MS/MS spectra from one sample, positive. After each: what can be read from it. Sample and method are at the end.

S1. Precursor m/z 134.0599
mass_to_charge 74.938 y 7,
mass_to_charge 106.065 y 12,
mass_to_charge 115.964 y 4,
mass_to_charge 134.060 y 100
C8H8NO+; most likely C8H7NO as [M+H]+. No structure assigned. (p = 0.77). RT 149 s.
Chance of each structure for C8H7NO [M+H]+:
  Isoindolin-1-one, OC1=NCc2ccccc21 (31%)
  2-Oxindole, O=C1Cc2ccccc2N1 (5%)
  not listed (64%)
Peaks:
  106.065: C7H8N+
  134.060: C8H8NO+ (precursor)

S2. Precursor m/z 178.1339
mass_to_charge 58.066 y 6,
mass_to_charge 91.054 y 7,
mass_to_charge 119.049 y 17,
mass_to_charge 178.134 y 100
Ion formula probably C10H16N3+. Another ion of the same compound would help confirm this. RT 152 s.

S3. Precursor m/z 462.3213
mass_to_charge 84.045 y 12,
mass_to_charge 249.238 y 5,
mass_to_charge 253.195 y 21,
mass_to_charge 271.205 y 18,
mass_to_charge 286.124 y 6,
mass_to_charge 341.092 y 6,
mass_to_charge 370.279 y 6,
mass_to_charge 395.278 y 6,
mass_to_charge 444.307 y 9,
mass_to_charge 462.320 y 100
Ion formula probably C27H44NO5+. (p = 0.88). RT 219 s.
Chance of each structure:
  CC12CCC3C(CC=C4CC(OC(=O)CCCCCCC(=O)O)CCC43C)C1CCC2=O as [M+NH4]+ (22%)
  CC1CCC2(OC1)OC1CC3C4CC(=O)C5(O)CC(O)C(N)CC5(C)C4CCC3(C)C1C2C as [M+H]+ (4%)
  CC12CC(=O)C3C(CCC4CC(O)CCC43C)C1CCC2C(=O)OCCCN1CCOCC1 as [M+H]+ (3%)
  not listed (71%)
Peaks:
  84.045: C4H6NO+
  253.195: C19H25+
  271.205: C19H27O+
  395.278: C23H39O5+
  462.320: C27H44NO5+ (precursor)

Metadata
Source given for the study: environmental samples
Acquired on: Q Exactive
Method: C18 reversed-phase, positive mode, Q Exactive DDA
Project: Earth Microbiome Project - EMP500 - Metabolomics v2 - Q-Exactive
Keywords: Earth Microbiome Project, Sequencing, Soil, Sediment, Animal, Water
